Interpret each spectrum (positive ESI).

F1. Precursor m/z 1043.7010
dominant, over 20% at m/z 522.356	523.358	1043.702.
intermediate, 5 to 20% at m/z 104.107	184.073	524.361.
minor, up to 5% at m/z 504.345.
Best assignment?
The ion is C52H105N2O14P2+. Much of the strong signal is not assigned to this ion. RT = 408 s

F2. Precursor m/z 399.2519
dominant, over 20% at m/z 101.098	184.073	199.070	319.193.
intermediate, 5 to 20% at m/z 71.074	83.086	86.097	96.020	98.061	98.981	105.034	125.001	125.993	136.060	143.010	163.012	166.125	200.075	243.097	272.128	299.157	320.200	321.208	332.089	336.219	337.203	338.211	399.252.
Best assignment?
By mass alone: 98.061 C5H8NO+, 86.097 C5H12N+, 83.086 C6H11+. RT = 416 s

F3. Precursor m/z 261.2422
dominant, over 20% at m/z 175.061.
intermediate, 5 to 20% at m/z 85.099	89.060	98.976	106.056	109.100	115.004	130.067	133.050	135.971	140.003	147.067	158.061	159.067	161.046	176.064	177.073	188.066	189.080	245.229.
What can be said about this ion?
By mass alone: 89.060 C4H9O2+. RT = 431 s

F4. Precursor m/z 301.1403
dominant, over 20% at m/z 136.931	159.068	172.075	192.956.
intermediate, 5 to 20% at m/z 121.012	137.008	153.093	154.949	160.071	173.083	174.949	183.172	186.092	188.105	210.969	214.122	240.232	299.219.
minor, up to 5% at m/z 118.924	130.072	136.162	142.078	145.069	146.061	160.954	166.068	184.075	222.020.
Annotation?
Best ion formula, uncertain: C16H22NaO4+. Another ion of the same compound would help confirm this. RT = 432 s

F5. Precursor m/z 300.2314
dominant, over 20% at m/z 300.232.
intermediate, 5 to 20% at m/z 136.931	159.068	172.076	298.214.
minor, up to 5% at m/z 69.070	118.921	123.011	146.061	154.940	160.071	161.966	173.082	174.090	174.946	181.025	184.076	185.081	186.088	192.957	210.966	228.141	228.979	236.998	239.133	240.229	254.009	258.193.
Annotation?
Likely formula C20H29NO ([M+H]+, ion C20H30NO+). RT = 434 s

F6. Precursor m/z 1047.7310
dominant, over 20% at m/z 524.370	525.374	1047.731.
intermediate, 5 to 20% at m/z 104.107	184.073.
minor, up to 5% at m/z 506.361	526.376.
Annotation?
The ion is C52H109N2O14P2+. Much of the strong signal is not assigned to this ion. RT = 442 s

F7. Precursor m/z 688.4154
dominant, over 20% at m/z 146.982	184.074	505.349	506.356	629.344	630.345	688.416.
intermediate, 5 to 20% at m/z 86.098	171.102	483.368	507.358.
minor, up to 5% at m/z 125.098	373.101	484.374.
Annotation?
A weak lead: PC 25:1;O2, C33H64NO10P, [M+Na]+. (p = 0.65). RT = 444 s.
Annotated peaks: 146.982 = C2H5NaO4P+; 171.102 = C9H15O3+; 506.356 = C24H54NNaO6P+; 629.344 = C30H55NaO10P+ (loss of C3H9N); 688.416 = C33H64NNaO10P+ (precursor)

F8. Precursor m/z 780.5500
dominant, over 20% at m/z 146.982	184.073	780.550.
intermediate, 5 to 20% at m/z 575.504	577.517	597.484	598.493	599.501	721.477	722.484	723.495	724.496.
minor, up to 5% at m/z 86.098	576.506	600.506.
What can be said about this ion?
Best ion formula, uncertain: C42H80NNaO8P+. Likely class: Glycerophospholipids. (p = 0.62). RT = 452 s.
Annotated peaks: 146.982 = C2H5NaO4P+; 721.477 = C39H71NaO8P+ (loss of C3H9N); 723.495 = C39H73NaO8P+ (loss of C3H7N); 780.550 = C42H80NNaO8P+ (precursor)

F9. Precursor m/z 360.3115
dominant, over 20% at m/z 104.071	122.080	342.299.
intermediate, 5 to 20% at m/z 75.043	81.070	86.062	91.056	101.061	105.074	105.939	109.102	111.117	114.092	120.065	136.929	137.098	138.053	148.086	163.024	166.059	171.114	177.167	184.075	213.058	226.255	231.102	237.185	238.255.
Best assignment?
Likely formula C20H41NO4 ([M+H]+, ion C20H42NO4+). (p = 0.80). RT = 454 s.
Annotated peaks: 75.043 = C3H7O2+; 81.070 = C6H9+; 104.071 = C4H10NO2+; 109.102 = C8H13+; 111.117 = C8H15+; 114.092 = C6H12NO+; 120.065 = C4H10NO3+; 122.080 = C4H12NO3+; 226.255 = C15H32N+; 342.299 = C20H40NO3+ (loss of H2O)

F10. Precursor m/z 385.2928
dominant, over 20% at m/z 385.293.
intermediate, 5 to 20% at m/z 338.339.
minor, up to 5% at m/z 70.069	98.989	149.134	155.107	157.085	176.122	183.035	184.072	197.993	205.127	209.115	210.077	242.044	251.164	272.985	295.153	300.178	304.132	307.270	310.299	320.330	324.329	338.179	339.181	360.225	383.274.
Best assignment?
Best ion formula, uncertain: C22H41O5+. This scan alone may not settle the call. RT = 457 s

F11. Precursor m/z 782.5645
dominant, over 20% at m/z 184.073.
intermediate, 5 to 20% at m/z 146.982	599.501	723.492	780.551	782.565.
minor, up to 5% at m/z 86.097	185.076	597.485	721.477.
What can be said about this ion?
Best ion formula, uncertain: C44H81NO8P+. Likely class: Glycerophospholipids. (p = 0.70). RT = 472 s.
Annotated peaks: 184.073 = C5H15NO4P+; 599.501 = C39H67O4+; 723.492 = C41H72O8P+ (loss of C3H9N); 782.565 = C44H81NO8P+ (precursor)

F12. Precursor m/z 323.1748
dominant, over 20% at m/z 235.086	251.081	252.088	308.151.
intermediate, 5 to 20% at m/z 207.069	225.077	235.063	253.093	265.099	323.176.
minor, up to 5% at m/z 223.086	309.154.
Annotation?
Tentatively 1-(methylamino)-4-(pentylamino)anthracene-9,10-dione, CCCCCNc1ccc(NC)c2c1C(=O)c1ccccc1C2=O or a related isomer (C20H22N2O2, [M+H]+). Likely class: Anthracenes. (p = 0.52). RT = 484 s.
Ranked candidates for C20H22N2O2 [M+H]+: 13% 1-(methylamino)-4-(pentylamino)anthracene-9,10-dione, CCCCCNc1ccc(NC)c2c1C(=O)c1ccccc1C2=O; 87% not listed
Annotated peaks: 225.077 = C14H11NO2+•; 235.086 = C15H11N2O+ (loss of C5H12O); 251.081 = C15H11N2O2+ (loss of C5H12); 252.088 = C15H12N2O2+•; 265.099 = C16H13N2O2+ (loss of C4H10); 308.151 = C19H20N2O2+•; 323.176 = C20H23N2O2+ (precursor)

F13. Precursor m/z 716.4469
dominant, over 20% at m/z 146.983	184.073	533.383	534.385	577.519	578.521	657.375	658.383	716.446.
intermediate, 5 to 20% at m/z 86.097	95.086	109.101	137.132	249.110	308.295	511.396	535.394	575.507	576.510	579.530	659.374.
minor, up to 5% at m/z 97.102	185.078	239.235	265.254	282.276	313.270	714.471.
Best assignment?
Best ion formula, uncertain: C35H68NNaO10P+. (p = 0.55). RT = 491 s.
Annotated peaks: 86.097 = C5H12N+; 95.086 = C7H11+; 97.102 = C7H13+; 109.101 = C8H13+; 137.132 = C10H17+; 146.983 = C2H5NaO4P+; 265.254 = C18H33O+; 308.295 = C20H38NO+; 657.375 = C32H59NaO10P+ (loss of C3H9N); 716.446 = C35H68NNaO10P+ (precursor)

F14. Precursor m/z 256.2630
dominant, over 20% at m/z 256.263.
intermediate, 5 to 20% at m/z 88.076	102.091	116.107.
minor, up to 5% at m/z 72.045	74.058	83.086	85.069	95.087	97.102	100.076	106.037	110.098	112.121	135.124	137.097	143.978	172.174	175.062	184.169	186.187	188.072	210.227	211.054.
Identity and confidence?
Likely formula C16H33NO ([M+H]+, ion C16H34NO+). Likely class: Fatty Acyls. (p = 0.89). RT = 496 s.
Annotated peaks: 72.045 = C3H6NO+; 83.086 = C6H11+; 88.076 = C4H10NO+; 97.102 = C7H13+; 100.076 = C5H10NO+; 102.091 = C5H12NO+; 116.107 = C6H14NO+; 184.169 = C11H22NO+ (loss of C5H12); 256.263 = C16H34NO+ (precursor)

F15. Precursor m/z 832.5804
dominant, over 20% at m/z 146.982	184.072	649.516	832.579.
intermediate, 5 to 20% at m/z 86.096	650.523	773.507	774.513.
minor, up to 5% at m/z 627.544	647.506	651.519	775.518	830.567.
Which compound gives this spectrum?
Best ion formula, uncertain: C46H84NNaO8P+. Likely class: Glycerophospholipids. (p = 0.61). RT = 498 s.
Annotated peaks: 86.096 = C5H12N+; 146.982 = C2H5NaO4P+; 773.507 = C43H75NaO8P+ (loss of C3H9N); 774.513 = C43H76NaO8P+•; 832.579 = C46H84NNaO8P+ (precursor)

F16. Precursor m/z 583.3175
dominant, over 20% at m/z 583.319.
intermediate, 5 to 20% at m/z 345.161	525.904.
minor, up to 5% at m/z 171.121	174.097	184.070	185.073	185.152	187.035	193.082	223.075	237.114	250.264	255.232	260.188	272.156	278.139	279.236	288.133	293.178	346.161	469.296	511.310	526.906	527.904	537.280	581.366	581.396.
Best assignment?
Not annotated. RT = 501 s

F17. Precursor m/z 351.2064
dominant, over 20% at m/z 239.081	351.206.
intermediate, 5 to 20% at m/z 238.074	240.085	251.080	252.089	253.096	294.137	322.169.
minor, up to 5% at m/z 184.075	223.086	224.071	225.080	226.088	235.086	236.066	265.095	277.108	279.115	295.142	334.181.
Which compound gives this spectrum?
Likely 1,4-Bis(butylamino)anthracene-9,10-dione, CCCCNc1ccc(NCCCC)c2c1C(=O)c1ccccc1C2=O or a close isomer (C22H26N2O2, [M+H]+). Likely class: Anthracenes. (p = 0.82). RT = 505 s.
Ranked candidates for C22H26N2O2 [M+H]+: 17% 1,4-Bis(butylamino)anthracene-9,10-dione, CCCCNc1ccc(NCCCC)c2c1C(=O)c1ccccc1C2=O; 16% 1-amino-4-(octylamino)anthracene-9,10-dione, CCCCCCCCNc1ccc(N)c2c1C(=O)c1ccccc1C2=O; 67% not listed
Annotated peaks: 235.086 = C15H11N2O+; 238.074 = C14H10N2O2+•; 239.081 = C14H11N2O2+; 251.080 = C15H11N2O2+; 252.089 = C15H12N2O2+•; 253.096 = C15H13N2O2+ (loss of C7H14); 294.137 = C18H18N2O2+•; 334.181 = C22H24NO2+ (loss of NH3); 351.206 = C22H27N2O2+ (precursor)

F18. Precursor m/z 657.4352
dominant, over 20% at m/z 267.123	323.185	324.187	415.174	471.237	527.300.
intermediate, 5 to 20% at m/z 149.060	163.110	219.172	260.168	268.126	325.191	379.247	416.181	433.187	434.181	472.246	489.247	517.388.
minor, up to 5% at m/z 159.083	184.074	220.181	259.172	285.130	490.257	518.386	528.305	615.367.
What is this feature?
[M+H]+ of C39H60O8; best candidate, uncertain: CC(C)(C)c1cc(CCC(=O)OCC(CO)(CO)COC(=O)CCc2cc(C(C)(C)C)c(O)c(C(C)(C)C)c2)cc(C(C)(C)C)c1O. Likely class: Benzene and substituted derivatives. (p = 0.63). RT = 513 s.
Ranked candidates for C39H60O8 [M+H]+: 63% CC(C)(C)c1cc(CCC(=O)OCC(CO)(CO)COC(=O)CCc2cc(C(C)(C)C)c(O)c(C(C)(C)C)c2)cc(C(C)(C)C)c1O; 7% CC(C)(C)c1cc(CCC(=O)OCC(C)(COC(=O)CCc2cc(C(C)(C)C)c(O)c(C(C)(C)C)c2)C(O)O)cc(C(C)(C)C)c1O; 30% not listed
Annotated peaks: 149.060 = C9H9O2+; 267.123 = C14H19O5+; 323.185 = C18H27O5+; 379.247 = C22H35O5+; 415.174 = C23H27O7+; 433.187 = C23H29O8+; 471.237 = C27H35O7+; 489.247 = C27H37O8+; 517.388 = C32H53O5+; 527.300 = C31H43O7+

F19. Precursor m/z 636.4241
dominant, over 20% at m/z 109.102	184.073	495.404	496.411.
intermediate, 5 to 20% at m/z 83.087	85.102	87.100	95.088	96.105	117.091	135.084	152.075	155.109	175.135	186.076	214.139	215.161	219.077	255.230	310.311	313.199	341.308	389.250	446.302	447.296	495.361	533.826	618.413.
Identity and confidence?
Best ion formula, uncertain: C32H63NO9P+. Likely class: Glycerophospholipids. (p = 0.80). RT = 516 s.
Annotated peaks: 85.102 = C6H13+; 109.102 = C8H13+; 117.091 = C6H13O2+; 184.073 = C5H15NO4P+; 219.077 = C9H16O4P+; 310.311 = C20H40NO+; 313.199 = C17H29O5+; 341.308 = C24H39N+•; 446.302 = C23H45NO5P+; 495.361 = C29H52O4P+; 495.404 = C30H55O5+; 496.411 = C26H59NO5P+; 618.413 = C32H61NO8P+ (loss of H2O)

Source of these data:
Mass spectrometer: impact
Study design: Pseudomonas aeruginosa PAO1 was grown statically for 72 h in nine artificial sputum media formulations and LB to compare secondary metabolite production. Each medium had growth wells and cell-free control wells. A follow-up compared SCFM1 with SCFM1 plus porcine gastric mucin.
Sample metadata: medium: Romling artificial sputum medium; time: 72 h; run type: medium control; setting: static 24-well plate, 37 C
Data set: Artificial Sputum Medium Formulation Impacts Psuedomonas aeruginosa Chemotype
Tags: artificial sputum medium, ASM, Biofilm
MassIVE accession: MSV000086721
